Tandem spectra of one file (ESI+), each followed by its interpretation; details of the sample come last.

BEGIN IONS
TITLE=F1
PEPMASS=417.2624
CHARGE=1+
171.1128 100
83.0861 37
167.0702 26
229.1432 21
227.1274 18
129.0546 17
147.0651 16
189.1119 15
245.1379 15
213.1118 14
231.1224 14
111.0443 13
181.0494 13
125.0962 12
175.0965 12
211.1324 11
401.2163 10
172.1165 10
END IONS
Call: Small ions: 111.0443 C6H7O2+, 83.0861 C6H11+. Elutes at 225 s.

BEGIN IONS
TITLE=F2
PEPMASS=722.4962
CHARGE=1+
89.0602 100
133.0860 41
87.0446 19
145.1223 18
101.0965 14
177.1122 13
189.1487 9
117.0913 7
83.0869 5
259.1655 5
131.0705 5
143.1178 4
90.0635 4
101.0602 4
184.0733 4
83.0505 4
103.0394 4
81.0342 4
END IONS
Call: Small ions: 117.0913 C6H13O2+, 101.0965 C6H13O+, 89.0602 C4H9O2+, 87.0446 C4H7O2+. Elutes at 227 s.

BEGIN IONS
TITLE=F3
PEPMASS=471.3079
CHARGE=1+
89.0603 100
471.3077 32 C24H43N2O7+ (precursor)
145.1223 32 C8H17O2+
133.0860 29
173.0809 29 C8H13O4+
101.0965 19 C6H13O+
143.1179 19 C7H15N2O+
155.0703 17 C8H11O3+
87.0446 16 C4H7O2+
338.2437 16
371.2178 16 C18H31N2O6+
189.1484 14 C10H21O3+
202.1075 13 C9H16NO4+
83.0861 10 C6H11+
123.1170 10 C9H15+
81.0705 9 C6H9+
177.1123 9
345.1540 9
END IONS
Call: Best ion formula, uncertain: C24H43N2O7+. This scan alone may not settle the call. Elutes at 227 s.

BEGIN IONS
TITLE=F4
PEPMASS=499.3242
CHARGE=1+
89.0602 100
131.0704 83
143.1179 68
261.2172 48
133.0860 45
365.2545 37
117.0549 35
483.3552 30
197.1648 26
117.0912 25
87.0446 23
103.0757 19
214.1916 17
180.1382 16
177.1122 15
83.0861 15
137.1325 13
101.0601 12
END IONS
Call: Small ions: 137.1325 C10H17+, 117.0912 C6H13O2+, 117.0549 C5H9O3+, 103.0757 C5H11O2+, 101.0601 C5H9O2+, 89.0602 C4H9O2+, 87.0446 C4H7O2+, 83.0861 C6H11+. Elutes at 227 s.

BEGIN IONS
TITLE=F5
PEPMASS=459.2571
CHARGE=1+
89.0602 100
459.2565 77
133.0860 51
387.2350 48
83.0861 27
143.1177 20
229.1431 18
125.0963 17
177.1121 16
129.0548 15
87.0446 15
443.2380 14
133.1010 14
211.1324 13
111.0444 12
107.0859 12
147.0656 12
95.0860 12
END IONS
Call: Small ions: 125.0963 C8H13O+, 111.0444 C6H7O2+, 107.0859 C8H11+, 95.0860 C7H11+, 89.0602 C4H9O2+, 87.0446 C4H7O2+, 83.0861 C6H11+. Elutes at 229 s.

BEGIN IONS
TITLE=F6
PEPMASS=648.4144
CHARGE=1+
89.0602 100 C4H9O2+
133.0860 51
87.0446 30 C4H7O2+
103.0394 20 C4H7O3+
177.1121 17
102.0680 9
145.1223 9 C8H17O2+
80.0550 7
117.0913 6 C6H13O2+
131.0705 6 C6H11O3+
124.0810 6
101.0602 5 C5H9O2+
103.0769 5
101.0965 5 C6H13O+
90.0636 5
447.3453 4
189.1483 4
175.0989 4
END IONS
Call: Ion C29H62NO14+, likely [M+NH4]+ of C29H58O14; structure open. Elutes at 229 s.
Candidates for C29H58O14 [M+NH4]+, with the chance of each: COC(=O)CCOCCOCCOCCOCCOCCOCCOCCOCCOCCOCCOCCOC(C)C, p=24%; C=CCOCCOCCOCCOCCOCCOCCOCCOCCOCCOCCOCCOCCOCCO, p=20%; CC(C)(C)OC(=O)CCOCCOCCOCCOCCOCCOCCOCCOCCOCCOCCOCCO, p=7%; other, p=49%

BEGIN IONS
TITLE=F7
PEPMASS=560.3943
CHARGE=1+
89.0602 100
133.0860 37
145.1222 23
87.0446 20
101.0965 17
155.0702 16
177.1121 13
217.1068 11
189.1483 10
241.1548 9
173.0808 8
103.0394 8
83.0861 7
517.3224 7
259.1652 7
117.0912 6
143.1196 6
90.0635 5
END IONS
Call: Small ions: 117.0912 C6H13O2+, 103.0394 C4H7O3+, 101.0965 C6H13O+, 89.0602 C4H9O2+, 87.0446 C4H7O2+, 83.0861 C6H11+. Elutes at 230 s.

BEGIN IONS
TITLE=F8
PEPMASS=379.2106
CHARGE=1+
147.0803 100 C10H11O+
243.1747 99 C17H23O+
261.1846 87 C17H25O2+
95.0859 48 C7H11+
133.0648 45 C9H9O+
109.1014 44 C8H13+
161.0960 39 C11H13O+
81.0704 37 C6H9+
165.0910 36 C10H13O2+
123.1169 35 C9H15+
107.0494 34 C7H7O+
89.0602 31
379.2161 28 C21H31O6+ (precursor)
151.0752 27 C9H11O2+
101.0237 27 C4H5O3+
101.0600 27 C5H9O2+
133.1012 26
107.0858 25 C8H11+
END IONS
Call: Ion C21H31O6+, likely [M+H]+ of C21H30O6; structure open. Elutes at 231 s.

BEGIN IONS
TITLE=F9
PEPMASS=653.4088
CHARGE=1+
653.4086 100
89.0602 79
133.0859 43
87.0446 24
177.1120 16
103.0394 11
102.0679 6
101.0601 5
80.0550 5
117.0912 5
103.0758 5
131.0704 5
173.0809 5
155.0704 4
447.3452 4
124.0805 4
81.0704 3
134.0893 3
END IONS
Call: Small ions: 117.0912 C6H13O2+, 103.0758 C5H11O2+, 103.0394 C4H7O3+, 101.0601 C5H9O2+, 89.0602 C4H9O2+, 87.0446 C4H7O2+. Elutes at 232 s.

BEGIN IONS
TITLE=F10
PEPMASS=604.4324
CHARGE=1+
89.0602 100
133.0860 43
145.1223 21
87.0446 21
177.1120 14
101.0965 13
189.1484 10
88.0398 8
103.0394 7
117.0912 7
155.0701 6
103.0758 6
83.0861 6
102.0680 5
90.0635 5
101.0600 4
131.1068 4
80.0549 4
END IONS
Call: Ranked ion formulas (unconfirmed): C32H63NO7P+ 0.54. The first would be C32H62NO7P as [M+H]+. Under C32H63NO7P+: assigned ions: 189.1484 C10H21O3+, 155.0701 C8H11O3+, 145.1223 C8H17O2+, 131.1068 C7H15O2+, 117.0912 C6H13O2+, 103.0758 C5H11O2+, 103.0394 C4H7O3+, 101.0965 C6H13O+, 101.0600 C5H9O2+, 88.0398 C3H6NO2+, 87.0446 C4H7O2+, 83.0861 C6H11+. Elutes at 233 s.

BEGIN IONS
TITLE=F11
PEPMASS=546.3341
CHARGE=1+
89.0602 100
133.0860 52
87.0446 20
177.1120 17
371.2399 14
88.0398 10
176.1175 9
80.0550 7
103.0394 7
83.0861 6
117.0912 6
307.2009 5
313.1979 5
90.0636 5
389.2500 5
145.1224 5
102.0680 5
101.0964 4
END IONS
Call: Small ions: 117.0912 C6H13O2+, 103.0394 C4H7O3+, 89.0602 C4H9O2+, 88.0398 C3H6NO2+, 87.0446 C4H7O2+, 83.0861 C6H11+. Elutes at 233 s.

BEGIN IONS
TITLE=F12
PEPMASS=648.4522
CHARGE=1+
89.0602 100 C4H9O2+
133.0860 43
145.1223 22 C8H17O2+
87.0446 19 C4H7O2+
101.0965 14 C6H13O+
177.1121 14
189.1485 10 C10H21O3+
117.0913 7 C6H13O2+
103.0758 6 C5H11O2+
83.0861 6 C6H11+
103.0394 6 C4H7O3+
131.1084 4
90.0645 4
101.0601 4 C5H9O2+
102.0681 4
131.0706 4
447.3474 4
147.1018 3
END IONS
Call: Best ion formula, uncertain: C30H66NO13+. Elutes at 234 s.

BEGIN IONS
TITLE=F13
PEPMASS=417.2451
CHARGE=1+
417.2461 100 C19H38NaO8+ (precursor)
167.0702 41 C9H11O3+
181.0494 22 C9H9O4+
371.2402 17 C18H36NaO6+ (loss of CH2O2)
201.1118 15 C10H17O4+
191.0702 9 C11H11O3+
89.0602 9 C4H9O2+
173.0621 9
95.0860 8 C7H11+
81.0705 8 C6H9+
214.1443 7
111.0443 7 C6H7O2+
401.2184 7
101.0602 6 C5H9O2+
109.1016 6 C8H13+
83.0861 6 C6H11+
125.0963 6 C8H13O+
313.1986 5 C15H30NaO5+
END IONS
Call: Best ion formula, uncertain: C19H38NaO8+. This ion alone may not settle the call. Elutes at 236 s.

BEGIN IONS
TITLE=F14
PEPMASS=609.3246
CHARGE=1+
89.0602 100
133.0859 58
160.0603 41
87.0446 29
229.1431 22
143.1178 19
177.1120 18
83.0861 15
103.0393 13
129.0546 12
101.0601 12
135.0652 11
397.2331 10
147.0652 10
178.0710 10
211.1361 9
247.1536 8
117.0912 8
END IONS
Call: Small ions: 117.0912 C6H13O2+, 103.0393 C4H7O3+, 101.0601 C5H9O2+, 89.0602 C4H9O2+, 87.0446 C4H7O2+, 83.0861 C6H11+. Elutes at 239 s.

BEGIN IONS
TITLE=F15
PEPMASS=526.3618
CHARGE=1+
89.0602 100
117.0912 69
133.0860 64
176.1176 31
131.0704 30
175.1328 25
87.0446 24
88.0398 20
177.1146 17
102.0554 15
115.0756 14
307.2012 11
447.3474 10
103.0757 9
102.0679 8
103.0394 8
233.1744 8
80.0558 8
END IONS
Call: Small ions: 117.0912 C6H13O2+, 115.0756 C6H11O2+, 103.0757 C5H11O2+, 103.0394 C4H7O3+, 102.0554 C4H8NO2+, 89.0602 C4H9O2+, 88.0398 C3H6NO2+, 87.0446 C4H7O2+. Elutes at 241 s.

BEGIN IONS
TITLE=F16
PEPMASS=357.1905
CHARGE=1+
111.0444 100 C6H7O2+
129.0547 91 C6H9O3+
83.0861 77 C6H11+
256.2269 74
101.0601 73 C5H9O2+
147.0651 62 C6H11O4+
211.1360 36
95.0860 25 C7H11+
81.0705 23 C6H9+
229.1468 21
83.0497 18 C5H7O+
141.0912 18 C8H13O2+
107.0871 17
109.1016 15 C8H13+
125.0965 14 C8H13O+
93.0704 14 C7H9+
143.1196 12
135.1171 11 C10H15+
END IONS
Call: Composition C18H29O7+; not identified further. This scan alone may not settle the call. Elutes at 241 s.

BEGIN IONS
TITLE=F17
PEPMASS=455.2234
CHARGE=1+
455.2246 100 C21H36NaO9+ (precursor)
101.0601 17 C5H9O2+
89.0602 16 C4H9O2+
173.0809 8 C8H13O4+
211.0939 7 C9H16NaO4+
133.0861 7
403.2477 6
285.2212 6 C20H29O+
267.1200 5 C12H20NaO5+
87.0447 4 C4H7O2+
81.0704 3 C6H9+
95.0860 3 C7H11+
88.0398 3
83.0861 3 C6H11+
267.2105 3 C20H27+
125.0962 3 C8H13O+
149.0963 3 C10H13O+
309.2176 2
END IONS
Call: Best ion formula, uncertain: C21H36NaO9+. Elutes at 242 s.

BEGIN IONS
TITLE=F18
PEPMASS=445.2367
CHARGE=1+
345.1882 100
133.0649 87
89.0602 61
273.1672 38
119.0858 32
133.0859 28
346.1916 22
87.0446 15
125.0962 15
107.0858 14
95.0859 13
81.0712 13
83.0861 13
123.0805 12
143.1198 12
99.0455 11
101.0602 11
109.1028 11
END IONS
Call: Small ions: 119.0858 C9H11+, 107.0858 C8H11+, 101.0602 C5H9O2+, 95.0859 C7H11+, 89.0602 C4H9O2+, 87.0446 C4H7O2+, 83.0861 C6H11+. Elutes at 245 s.

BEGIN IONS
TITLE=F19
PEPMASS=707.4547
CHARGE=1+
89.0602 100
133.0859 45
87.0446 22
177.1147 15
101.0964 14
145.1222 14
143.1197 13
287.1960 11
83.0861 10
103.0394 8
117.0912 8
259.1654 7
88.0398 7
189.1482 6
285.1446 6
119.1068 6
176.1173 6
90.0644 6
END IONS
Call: Small ions: 119.1068 C6H15O2+, 117.0912 C6H13O2+, 103.0394 C4H7O3+, 101.0964 C6H13O+, 89.0602 C4H9O2+, 88.0398 C3H6NO2+, 87.0446 C4H7O2+, 83.0861 C6H11+. Elutes at 246 s.

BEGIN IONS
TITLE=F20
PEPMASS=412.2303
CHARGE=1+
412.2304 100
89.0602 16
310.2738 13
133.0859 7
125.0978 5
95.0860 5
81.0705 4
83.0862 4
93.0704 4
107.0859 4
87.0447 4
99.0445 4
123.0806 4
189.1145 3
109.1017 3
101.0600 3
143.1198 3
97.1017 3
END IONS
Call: Small ions: 123.0806 C8H11O+, 109.1017 C8H13+, 107.0859 C8H11+, 101.0600 C5H9O2+, 99.0445 C5H7O2+, 97.1017 C7H13+, 95.0860 C7H11+, 93.0704 C7H9+, 89.0602 C4H9O2+, 87.0447 C4H7O2+, 83.0862 C6H11+, 81.0705 C6H9+. Elutes at 248 s.

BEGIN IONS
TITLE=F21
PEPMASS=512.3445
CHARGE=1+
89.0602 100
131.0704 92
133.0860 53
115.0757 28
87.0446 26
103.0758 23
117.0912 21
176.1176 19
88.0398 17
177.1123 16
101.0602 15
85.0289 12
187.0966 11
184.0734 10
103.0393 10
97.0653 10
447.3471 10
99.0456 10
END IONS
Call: Small ions: 117.0912 C6H13O2+, 115.0757 C6H11O2+, 103.0758 C5H11O2+, 103.0393 C4H7O3+, 101.0602 C5H9O2+, 97.0653 C6H9O+, 89.0602 C4H9O2+, 88.0398 C3H6NO2+, 87.0446 C4H7O2+, 85.0289 C4H5O2+. Ranked ion formulas (unconfirmed): C24H50NO10+ 0.08. Elutes at 248 s.

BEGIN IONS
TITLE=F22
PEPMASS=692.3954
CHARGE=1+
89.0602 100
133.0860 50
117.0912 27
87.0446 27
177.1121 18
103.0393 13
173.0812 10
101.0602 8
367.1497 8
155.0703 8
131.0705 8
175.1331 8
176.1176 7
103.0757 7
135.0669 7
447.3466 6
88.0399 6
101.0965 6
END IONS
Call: Small ions: 131.0705 C6H11O3+, 117.0912 C6H13O2+, 103.0757 C5H11O2+, 103.0393 C4H7O3+, 101.0965 C6H13O+, 101.0602 C5H9O2+, 89.0602 C4H9O2+, 88.0399 C3H6NO2+, 87.0446 C4H7O2+. Elutes at 250 s.

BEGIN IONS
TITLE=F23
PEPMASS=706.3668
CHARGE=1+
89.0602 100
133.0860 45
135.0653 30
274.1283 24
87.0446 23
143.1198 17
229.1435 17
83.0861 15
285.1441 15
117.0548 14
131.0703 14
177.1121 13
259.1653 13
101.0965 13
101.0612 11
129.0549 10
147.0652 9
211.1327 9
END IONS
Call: Small ions: 129.0549 C6H9O3+, 117.0548 C5H9O3+, 101.0965 C6H13O+, 89.0602 C4H9O2+, 87.0446 C4H7O2+, 83.0861 C6H11+. Elutes at 253 s.

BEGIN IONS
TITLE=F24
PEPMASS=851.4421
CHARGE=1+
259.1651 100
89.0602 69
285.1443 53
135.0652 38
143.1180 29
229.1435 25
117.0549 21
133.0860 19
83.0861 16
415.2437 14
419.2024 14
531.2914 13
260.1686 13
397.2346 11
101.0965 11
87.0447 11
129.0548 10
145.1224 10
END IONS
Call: Small ions: 117.0549 C5H9O3+, 101.0965 C6H13O+, 89.0602 C4H9O2+, 87.0447 C4H7O2+, 83.0861 C6H11+. Elutes at 254 s.

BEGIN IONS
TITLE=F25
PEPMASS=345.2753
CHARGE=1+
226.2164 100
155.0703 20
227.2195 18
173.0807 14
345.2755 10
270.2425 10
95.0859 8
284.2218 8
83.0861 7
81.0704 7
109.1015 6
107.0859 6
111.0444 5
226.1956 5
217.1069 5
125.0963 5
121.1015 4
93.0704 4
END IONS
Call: Small ions: 111.0444 C6H7O2+, 109.1015 C8H13+, 107.0859 C8H11+, 95.0859 C7H11+, 83.0861 C6H11+, 81.0704 C6H9+. Ranked ion formulas (unconfirmed): C18H37N2O4+ 0.31. Elutes at 254 s.

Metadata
Source: Homo sapiens
Mass spectrometer: Q Exactive
Study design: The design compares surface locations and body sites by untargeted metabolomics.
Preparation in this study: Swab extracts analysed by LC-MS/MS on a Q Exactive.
Material: skin swab
Area: right
Data set: MS Human habitat Group 3
